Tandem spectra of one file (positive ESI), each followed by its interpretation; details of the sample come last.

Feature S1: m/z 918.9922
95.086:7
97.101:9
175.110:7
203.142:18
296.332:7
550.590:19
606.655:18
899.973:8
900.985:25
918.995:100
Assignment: Losses from the precursor: H2O to 900.985. Low-mass fragments fit 97.101 C7H13+, 95.086 C7H11+. RT 4417 s.

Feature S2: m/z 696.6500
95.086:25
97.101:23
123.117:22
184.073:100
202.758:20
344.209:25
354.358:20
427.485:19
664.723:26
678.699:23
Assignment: Low-mass fragments fit 123.117 C9H15+, 97.101 C7H13+, 95.086 C7H11+. RT 4413 s.

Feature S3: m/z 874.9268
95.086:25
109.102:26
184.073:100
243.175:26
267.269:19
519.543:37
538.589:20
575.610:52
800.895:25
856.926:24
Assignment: Low-mass fragments fit 109.102 C8H13+, 95.086 C7H11+. RT 4411 s.

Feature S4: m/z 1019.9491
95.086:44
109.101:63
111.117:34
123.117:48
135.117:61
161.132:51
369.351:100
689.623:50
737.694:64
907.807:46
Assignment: Tentative composition C72H123O2+. A better scan would help confirm this. Estimated probability 0.72. RT 4406 s.
Possible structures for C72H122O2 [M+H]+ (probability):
CC(C)CCCC(C)C1CCC2C3CC=C4CC(CCCCCCCCC=CCCCCCCCC(=O)OC5CCC6(C)C(=CCC7C6CCC6(C)C(C(C)CCCC(C)C)CCC76)C5)CCC4(C)C3CCC12C: 0.27
something else: 0.73

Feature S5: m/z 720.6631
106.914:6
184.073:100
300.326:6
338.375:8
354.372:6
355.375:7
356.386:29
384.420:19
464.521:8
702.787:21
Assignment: No annotation. RT 4416 s.

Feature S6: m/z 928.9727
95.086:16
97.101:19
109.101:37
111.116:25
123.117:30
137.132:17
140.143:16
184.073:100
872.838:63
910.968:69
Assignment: Losses from the precursor: H2O to 910.968. Low-mass fragments fit 123.117 C9H15+, 111.116 C8H15+, 109.101 C8H13+. RT 4413 s.

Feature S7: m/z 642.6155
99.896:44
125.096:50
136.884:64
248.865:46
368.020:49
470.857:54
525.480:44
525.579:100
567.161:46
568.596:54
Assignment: Tentative composition C43H80NO2+. RT 4412 s.

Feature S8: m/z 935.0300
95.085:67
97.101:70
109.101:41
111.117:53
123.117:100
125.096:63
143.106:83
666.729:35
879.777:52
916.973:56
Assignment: Low-mass fragments fit 123.117 C9H15+, 97.101 C7H13+, 95.085 C7H11+. RT 4419 s.

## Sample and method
Organism: Homo sapiens
MS platform: LTQ Orbitrap Velos
Preparation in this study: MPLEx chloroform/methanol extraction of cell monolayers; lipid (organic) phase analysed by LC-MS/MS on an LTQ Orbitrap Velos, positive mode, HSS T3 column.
Sample metadata: method: lipidomics LC-MS/MS positive mode, HSS T3 column, LTQ Orbitrap Velos; treatment: icMERS-CoV infection; time: 24 h; material: primary human airway epithelial cells
Study: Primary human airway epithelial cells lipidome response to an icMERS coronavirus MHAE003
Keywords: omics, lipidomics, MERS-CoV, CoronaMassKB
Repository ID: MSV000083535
